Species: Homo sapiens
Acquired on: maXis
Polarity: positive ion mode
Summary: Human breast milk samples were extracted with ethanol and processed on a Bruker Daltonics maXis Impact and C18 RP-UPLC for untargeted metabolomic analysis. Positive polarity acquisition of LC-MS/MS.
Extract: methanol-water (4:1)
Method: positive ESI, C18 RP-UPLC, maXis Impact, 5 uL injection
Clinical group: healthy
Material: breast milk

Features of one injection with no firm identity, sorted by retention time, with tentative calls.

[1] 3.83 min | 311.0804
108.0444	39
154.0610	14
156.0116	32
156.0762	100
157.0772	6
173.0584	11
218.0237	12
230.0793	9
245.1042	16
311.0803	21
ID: [M+H]+ of C12H14N4O4S, probably Sulfadimethoxine, COc1cc(NS(=O)(=O)c2ccc(N)cc2)nc(OC)n1. Likely class: Benzene and substituted derivatives.
Fragment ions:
- 311.0803: C12H15N4O4S+ precursor
- 245.1042: C12H13N4O2+
- 218.0237: C6H8N3O4S+ from *S(=O)(=O)Nc1cc(OC)nc(OC)n1
- 173.0584: C9H7N3O+•
- 156.0762: C6H10N3O2+ from *Nc1cc(OC)nc(OC)n1
- 156.0116: C6H6NO2S+ from *S(=O)(=O)c1ccc(N)cc1
- 154.0610: C6H8N3O2+ from *Nc1cc(OC)nc(OC)n1
- 108.0444: C6H6NO+
Structure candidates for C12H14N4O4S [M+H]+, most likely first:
- Sulfadimethoxine, COc1cc(NS(=O)(=O)c2ccc(N)cc2)nc(OC)n1 (0.78)
- sulphamoprine, COc1cc(OC)nc(NS(=O)(=O)c2ccc(N)cc2)n1 (0.09)
- Sulfadoxine, COc1ncnc(NS(=O)(=O)c2ccc(N)cc2)c1OC (0.05)
- other (0.08)

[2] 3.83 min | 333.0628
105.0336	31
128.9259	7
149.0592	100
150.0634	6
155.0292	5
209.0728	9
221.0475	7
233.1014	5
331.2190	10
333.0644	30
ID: Tentatively Sulfadimethoxine, COc1cc(NS(=O)(=O)c2ccc(N)cc2)nc(OC)n1 (C12H14N4O4S, [M+Na]+). Another ion of the same compound would help confirm this.
Fragment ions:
- 333.0644: C12H14N4NaO4S+ precursor
- 233.1014: C9H14N4NaO2+
- 221.0475: C7H10N4NaOS+
- 149.0592: C9H9O2+
- 105.0336: C7H5O+

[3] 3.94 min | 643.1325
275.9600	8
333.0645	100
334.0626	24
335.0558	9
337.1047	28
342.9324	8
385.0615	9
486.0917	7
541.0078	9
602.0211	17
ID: Tentative composition C24H28N8NaO8S2+. A better scan would help confirm this.

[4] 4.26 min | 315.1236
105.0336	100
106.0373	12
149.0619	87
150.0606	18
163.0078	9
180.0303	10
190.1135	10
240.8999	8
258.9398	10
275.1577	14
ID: Tentatively Diethylene glycol dibenzoate, O=C(OCCOCCOC(=O)c1ccccc1)c1ccccc1 or a related isomer (C18H18O5, [M+H]+). Much of the strong signal is not assigned to this ion.

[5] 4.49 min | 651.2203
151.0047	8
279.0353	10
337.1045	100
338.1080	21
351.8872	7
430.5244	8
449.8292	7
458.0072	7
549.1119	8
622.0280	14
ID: Tentative composition C36H36NaO10+.
Fragment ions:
- 337.1045: C18H18NaO5+
- 279.0353: C9H11O10+

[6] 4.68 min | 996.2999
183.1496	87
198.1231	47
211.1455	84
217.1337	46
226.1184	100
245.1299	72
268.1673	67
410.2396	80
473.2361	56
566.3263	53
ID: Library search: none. No formula scored well.

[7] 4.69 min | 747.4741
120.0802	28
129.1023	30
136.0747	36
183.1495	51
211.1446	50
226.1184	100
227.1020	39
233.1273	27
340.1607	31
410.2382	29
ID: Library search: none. No formula scored well. By mass alone: 129.1023 C6H13N2O+, 120.0802 C8H10N+.

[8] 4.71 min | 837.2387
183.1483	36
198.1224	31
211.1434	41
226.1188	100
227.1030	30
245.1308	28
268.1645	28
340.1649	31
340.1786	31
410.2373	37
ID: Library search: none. No formula scored well.

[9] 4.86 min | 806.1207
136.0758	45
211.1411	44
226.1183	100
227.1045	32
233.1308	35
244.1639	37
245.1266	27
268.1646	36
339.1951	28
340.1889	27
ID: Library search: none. No formula scored well. By mass alone: 136.0758 C8H10NO+.

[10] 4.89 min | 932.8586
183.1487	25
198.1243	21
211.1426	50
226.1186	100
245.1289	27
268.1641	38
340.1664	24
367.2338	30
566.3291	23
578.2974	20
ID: Tentative composition C59H114NO6+. A better scan would help confirm this.

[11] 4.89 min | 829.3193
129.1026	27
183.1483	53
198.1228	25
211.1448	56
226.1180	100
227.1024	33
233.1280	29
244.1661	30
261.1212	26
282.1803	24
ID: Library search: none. No formula scored well. By mass alone: 129.1026 C6H13N2O+.

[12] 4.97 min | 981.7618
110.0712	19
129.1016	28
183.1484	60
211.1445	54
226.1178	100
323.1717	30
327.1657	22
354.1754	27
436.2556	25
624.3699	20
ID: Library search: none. No formula scored well. By mass alone: 110.0712 C5H8N3+.

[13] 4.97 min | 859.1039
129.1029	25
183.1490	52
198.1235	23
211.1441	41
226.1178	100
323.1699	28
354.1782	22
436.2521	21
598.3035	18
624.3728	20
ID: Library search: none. No formula scored well. By mass alone: 129.1029 C6H13N2O+.

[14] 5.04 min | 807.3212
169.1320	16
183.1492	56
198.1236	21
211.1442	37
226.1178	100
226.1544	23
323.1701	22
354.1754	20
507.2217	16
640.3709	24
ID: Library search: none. No formula scored well.

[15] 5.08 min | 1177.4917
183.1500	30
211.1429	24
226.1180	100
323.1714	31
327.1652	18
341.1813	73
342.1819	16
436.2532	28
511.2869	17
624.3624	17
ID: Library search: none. No formula scored well.
